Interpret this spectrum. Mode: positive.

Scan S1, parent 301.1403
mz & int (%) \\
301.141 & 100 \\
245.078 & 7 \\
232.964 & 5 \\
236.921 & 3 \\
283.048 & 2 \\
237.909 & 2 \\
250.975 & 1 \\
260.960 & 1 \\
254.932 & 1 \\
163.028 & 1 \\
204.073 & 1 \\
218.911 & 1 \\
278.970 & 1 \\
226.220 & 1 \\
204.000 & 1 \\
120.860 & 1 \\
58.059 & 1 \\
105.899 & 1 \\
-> Ion formula probably C16H22NaO4+. A better scan would help confirm this. tR 0.0 min.

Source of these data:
Organism or sample type: Micromonospora chokoriensis
Acquired on: Q Exactive
Study design: Micromonospora chokoriensis strains were grown on A1 agar and extracted to look for desferrioxamine and ferrioxamine siderophores.
Medium: A1 agar
Method: Q Exactive
Extract: Bligh and Dyer extraction, lower layer, methanol reconstituted
Study: Micromonospora DesFerrioxamines
Keywords: Micromonospora, Desferrioxamine, Ferrioxamine
Repository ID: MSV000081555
